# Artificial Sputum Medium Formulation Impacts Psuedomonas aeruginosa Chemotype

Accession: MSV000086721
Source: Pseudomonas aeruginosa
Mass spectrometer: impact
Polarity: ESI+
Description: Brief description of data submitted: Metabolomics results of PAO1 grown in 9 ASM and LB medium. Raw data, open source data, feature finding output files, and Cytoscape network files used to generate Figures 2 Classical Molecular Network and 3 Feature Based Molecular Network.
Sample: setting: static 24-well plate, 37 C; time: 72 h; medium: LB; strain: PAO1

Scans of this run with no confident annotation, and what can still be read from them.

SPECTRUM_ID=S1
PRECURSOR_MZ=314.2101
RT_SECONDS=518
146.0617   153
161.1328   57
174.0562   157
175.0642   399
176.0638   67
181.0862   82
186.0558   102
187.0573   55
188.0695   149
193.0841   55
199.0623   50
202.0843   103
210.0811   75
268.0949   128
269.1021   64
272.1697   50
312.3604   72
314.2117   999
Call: Ion C20H28NO2+, likely [M+H]+ of C20H27NO2; structure open.

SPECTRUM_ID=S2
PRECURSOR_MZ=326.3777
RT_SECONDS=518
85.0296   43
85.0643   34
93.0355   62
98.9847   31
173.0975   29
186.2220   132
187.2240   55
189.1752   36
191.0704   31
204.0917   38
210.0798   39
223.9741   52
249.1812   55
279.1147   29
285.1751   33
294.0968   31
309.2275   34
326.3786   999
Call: [M]+ of C22H48N; a weak lead is Didecyl-dimethylammonium, CCCCCCCCCC[N+](C)(C)CCCCCCCCCC or something close to it.

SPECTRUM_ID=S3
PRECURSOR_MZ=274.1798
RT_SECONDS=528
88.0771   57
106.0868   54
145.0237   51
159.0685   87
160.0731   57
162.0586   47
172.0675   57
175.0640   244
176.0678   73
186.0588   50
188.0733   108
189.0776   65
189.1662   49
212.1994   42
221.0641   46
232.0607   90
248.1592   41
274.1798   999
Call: Best ion formula, uncertain: C17H24NO2+.

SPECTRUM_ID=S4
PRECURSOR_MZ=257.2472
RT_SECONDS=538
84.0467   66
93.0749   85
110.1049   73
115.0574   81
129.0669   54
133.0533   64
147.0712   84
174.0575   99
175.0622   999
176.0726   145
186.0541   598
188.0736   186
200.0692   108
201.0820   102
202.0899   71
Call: Best ion formula, uncertain: C16H33O2+. A better scan would help confirm this. Some main peaks are unassigned, so the spectrum may be mixed.

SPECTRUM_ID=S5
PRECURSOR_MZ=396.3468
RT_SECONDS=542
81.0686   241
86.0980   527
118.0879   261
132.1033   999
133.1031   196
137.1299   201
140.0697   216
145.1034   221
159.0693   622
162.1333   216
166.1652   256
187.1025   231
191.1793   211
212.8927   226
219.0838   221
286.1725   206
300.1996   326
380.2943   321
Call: Best ion formula, uncertain: C24H46NO3+. Some main peaks are unassigned, so the spectrum may be mixed.

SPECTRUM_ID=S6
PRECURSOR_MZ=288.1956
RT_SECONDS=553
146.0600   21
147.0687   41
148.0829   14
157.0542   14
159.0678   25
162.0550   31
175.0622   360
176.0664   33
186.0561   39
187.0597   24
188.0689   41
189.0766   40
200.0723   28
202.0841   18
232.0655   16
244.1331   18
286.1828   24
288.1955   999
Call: The ion is C18H26NO2+. A better scan would help confirm this.
Peaks:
146.0600 = C9H8NO+
162.0550 = C9H8NO2+
175.0622 = C10H9NO2+•
244.1331 = C15H18NO2+
288.1955 = precursor

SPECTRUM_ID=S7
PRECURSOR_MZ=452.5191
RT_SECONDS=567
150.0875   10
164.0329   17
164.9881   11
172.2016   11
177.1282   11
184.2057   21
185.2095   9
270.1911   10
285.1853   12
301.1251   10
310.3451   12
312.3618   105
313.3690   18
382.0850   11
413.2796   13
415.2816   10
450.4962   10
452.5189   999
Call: Ion C31H66N+, likely [M]+ of C31H66N; structure open. Likely class: Organonitrogen compounds.
Structure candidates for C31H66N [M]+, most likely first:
tris-decyl(methyl)azanium, CCCCCCCCCC[N+](C)(CCCCCCCCCC)CCCCCCCCCC (44%)
something else (56%)
Peaks:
184.2057 = C12H26N+
310.3451 = C21H44N+
312.3618 = C21H46N+
452.5189 = precursor

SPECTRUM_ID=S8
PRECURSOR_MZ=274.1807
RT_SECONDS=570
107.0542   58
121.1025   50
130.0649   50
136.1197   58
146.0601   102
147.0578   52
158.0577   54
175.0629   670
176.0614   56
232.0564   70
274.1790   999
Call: Ion C17H24NO2+, likely [M+H]+ of C17H23NO2; structure open. A better scan would help confirm this.
Structure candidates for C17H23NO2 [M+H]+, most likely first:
3-hydroxy-2-octyl-1H-quinolin-4-one, CCCCCCCCc1nc2ccccc2c(O)c1O (in silico) (9%)
4-hydroxy-3-octyl-1H-quinolin-2-one, CCCCCCCCc1c(O)c2ccccc2[nH]c1=O (3%)
something else (88%)
Peaks:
130.0649 = C9H8N+
146.0601 = C9H8NO+
175.0629 = C10H9NO2+•
274.1790 = precursor

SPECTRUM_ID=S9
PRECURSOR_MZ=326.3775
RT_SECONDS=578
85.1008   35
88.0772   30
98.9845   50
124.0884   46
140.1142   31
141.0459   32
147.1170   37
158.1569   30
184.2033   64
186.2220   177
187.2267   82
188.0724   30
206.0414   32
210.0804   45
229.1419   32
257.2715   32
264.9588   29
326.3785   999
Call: [M]+ of C22H48N; a weak lead is Didecyl-dimethylammonium, CCCCCCCCCC[N+](C)(C)CCCCCCCCCC or something close to it.

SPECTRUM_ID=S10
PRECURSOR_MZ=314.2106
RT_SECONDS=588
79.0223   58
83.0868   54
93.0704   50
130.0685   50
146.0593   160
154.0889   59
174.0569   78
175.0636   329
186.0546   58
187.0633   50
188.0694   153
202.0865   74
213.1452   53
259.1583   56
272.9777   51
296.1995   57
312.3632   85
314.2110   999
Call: Ion C20H28NO2+, likely [M+H]+ of C20H27NO2; structure open.

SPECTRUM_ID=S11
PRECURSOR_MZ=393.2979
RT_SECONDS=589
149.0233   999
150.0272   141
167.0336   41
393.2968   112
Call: Best ion formula, uncertain: C22H42NaO4+. A better scan would help confirm this.

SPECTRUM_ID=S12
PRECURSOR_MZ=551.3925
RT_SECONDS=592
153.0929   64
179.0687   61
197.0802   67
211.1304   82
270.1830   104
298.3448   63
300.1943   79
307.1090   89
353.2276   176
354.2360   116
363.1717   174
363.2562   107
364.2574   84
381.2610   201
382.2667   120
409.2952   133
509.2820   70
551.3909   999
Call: No confident formula. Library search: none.

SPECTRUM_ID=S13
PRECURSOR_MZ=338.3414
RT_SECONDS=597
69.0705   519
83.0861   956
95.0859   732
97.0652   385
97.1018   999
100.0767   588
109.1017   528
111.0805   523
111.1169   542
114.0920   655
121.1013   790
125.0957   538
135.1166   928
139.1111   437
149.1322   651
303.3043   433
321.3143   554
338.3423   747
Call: Ion C22H44NO+, likely [M+H]+ of C22H43NO; structure open.
Peaks:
69.0705 = C5H9+
83.0861 = C6H11+
95.0859 = C7H11+
97.0652 = C6H9O+
97.1018 = C7H13+
109.1017 = C8H13+
111.0805 = C7H11O+
111.1169 = C8H15+
114.0920 = C6H12NO+
121.1013 = C9H13+
125.0957 = C8H13O+
135.1166 = C10H15+
139.1111 = C9H15O+
149.1322 = C11H17+
303.3043 = C22H39+
321.3143 = C22H41O+
338.3423 = precursor

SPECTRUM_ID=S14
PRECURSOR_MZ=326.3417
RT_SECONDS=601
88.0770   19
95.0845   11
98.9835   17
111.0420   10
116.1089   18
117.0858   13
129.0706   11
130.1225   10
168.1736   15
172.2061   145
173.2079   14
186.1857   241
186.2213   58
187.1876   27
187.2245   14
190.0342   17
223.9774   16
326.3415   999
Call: Best ion formula, uncertain: C21H44NO+. A better scan would help confirm this.
Peaks:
95.0845 = C7H11+
130.1225 = C7H16NO+
168.1736 = C11H22N+
172.2061 = C11H26N+
186.1857 = C11H24NO+
186.2213 = C12H28N+
326.3415 = precursor

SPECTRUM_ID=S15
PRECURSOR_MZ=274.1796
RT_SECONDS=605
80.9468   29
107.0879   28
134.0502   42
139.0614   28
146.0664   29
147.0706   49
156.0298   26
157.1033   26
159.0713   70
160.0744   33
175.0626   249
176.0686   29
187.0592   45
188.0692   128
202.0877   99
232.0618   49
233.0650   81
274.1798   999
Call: Ion C17H24NO2+, likely [M+H]+ of C17H23NO2; structure open.

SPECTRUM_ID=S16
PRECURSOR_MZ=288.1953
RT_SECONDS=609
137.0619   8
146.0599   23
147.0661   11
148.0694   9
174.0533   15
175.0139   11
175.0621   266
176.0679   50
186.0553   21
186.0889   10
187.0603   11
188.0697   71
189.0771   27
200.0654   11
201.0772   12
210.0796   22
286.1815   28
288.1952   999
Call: The ion is C18H26NO2+. A better scan would help confirm this.
Peaks:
146.0599 = C9H8NO+
175.0621 = C10H9NO2+•
188.0697 = C11H10NO2+
189.0771 = C11H11NO2+•
288.1952 = precursor

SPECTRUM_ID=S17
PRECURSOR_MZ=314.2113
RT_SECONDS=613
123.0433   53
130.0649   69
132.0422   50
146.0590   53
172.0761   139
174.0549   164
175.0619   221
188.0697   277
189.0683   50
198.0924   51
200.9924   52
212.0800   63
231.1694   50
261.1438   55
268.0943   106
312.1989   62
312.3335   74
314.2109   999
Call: Best ion formula, uncertain: C20H28NO2+.

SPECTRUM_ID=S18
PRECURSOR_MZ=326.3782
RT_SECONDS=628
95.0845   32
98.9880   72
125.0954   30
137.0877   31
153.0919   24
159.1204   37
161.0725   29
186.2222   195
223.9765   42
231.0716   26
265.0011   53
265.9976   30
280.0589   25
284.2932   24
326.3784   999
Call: The ion is C22H48N+. A better scan would help confirm this.

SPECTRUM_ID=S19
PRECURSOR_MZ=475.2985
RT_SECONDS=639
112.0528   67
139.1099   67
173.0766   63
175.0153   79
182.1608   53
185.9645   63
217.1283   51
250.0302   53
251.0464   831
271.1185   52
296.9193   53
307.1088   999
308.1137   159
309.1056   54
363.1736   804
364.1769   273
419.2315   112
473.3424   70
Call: [M+H]+ of C28H43O4P; best candidate, uncertain: bis(2,4-ditert-butylphenyl) hydrogen phosphate, CC(C)(C)c1ccc(OP(=O)(O)Oc2ccc(C(C)(C)C)cc2C(C)(C)C)c(C(C)(C)C)c1. A better scan would help confirm this.
Structure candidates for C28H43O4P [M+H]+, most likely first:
bis(2,4-ditert-butylphenyl) hydrogen phosphate, CC(C)(C)c1ccc(OP(=O)(O)Oc2ccc(C(C)(C)C)cc2C(C)(C)C)c(C(C)(C)C)c1 (52%)
something else (48%)
Peaks:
175.0153 = C6H8O4P+
251.0464 = C12H12O4P+
307.1088 = C16H20O4P+
419.2315 = C24H36O4P+

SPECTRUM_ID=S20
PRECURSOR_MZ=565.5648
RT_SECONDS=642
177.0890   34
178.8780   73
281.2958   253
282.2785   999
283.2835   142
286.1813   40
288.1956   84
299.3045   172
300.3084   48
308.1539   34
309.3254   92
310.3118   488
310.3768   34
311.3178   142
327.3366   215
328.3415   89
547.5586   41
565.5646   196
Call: [M+H]+ of C36H72N2O2; probably N-[2-(hexadecanoylamino)ethyl]octadecanamide, CCCCCCCCCCCCCCCCCC(=O)NCCNC(=O)CCCCCCCCCCCCCCC or a near isomer.
Structure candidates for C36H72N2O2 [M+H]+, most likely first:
N-[2-(hexadecanoylamino)ethyl]octadecanamide, CCCCCCCCCCCCCCCCCC(=O)NCCNC(=O)CCCCCCCCCCCCCCC (71%)
something else (29%)
Peaks:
281.2958 = C18H37N2+
282.2785 = C18H36NO+
299.3045 = C18H39N2O+
309.3254 = C20H41N2+
327.3366 = C20H43N2O+
565.5646 = precursor

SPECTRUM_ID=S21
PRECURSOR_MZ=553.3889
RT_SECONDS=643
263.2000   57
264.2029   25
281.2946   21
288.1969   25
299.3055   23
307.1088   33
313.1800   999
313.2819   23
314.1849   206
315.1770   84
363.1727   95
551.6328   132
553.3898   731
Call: Best ion formula, uncertain: C30H58NaO5S+.
Structure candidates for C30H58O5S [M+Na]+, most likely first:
Didodecyl 3,3'-sulphinylbispropionate, CCCCCCCCCCCCOC(=O)CC[S+]([O-])CCC(=O)OCCCCCCCCCCCC (37%)
something else (63%)
Peaks:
263.2000 = C17H27O2+
313.1800 = C15H30NaO3S+
553.3898 = precursor

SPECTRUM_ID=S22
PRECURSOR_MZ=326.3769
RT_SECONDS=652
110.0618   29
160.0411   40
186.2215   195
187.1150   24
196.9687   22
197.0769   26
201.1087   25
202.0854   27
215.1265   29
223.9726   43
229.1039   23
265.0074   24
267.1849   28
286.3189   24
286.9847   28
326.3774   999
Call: [M]+ of C22H48N; a weak lead is Didecyl-dimethylammonium, CCCCCCCCCC[N+](C)(C)CCCCCCCCCC or something close to it.

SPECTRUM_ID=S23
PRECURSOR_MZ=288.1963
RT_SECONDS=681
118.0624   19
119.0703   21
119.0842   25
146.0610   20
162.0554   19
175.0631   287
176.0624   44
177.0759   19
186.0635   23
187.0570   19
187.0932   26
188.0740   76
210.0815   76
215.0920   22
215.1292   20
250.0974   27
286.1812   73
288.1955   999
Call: The ion is C18H26NO2+. Likely class: Quinolines and derivatives. A better scan would help confirm this.
Peaks:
162.0554 = C9H8NO2+
175.0631 = C10H9NO2+•
288.1955 = precursor

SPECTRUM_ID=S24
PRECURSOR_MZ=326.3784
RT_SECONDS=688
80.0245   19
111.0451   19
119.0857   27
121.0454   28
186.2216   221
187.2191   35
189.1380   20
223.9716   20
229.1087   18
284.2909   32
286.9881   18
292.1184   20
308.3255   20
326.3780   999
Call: [M]+ of C22H48N; a weak lead is Didecyl-dimethylammonium, CCCCCCCCCC[N+](C)(C)CCCCCCCCCC or something close to it. Likely class: Organonitrogen compounds.
Structure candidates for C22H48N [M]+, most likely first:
Didecyl-dimethylammonium, CCCCCCCCCC[N+](C)(C)CCCCCCCCCC (39%)
something else (61%)
Peaks:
186.2216 = C12H28N+
326.3780 = precursor

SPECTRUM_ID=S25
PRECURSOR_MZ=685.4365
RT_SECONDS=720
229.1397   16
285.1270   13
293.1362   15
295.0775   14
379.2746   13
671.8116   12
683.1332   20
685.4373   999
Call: The ion is C42H63NaO4P+. This ion alone may not settle the call.
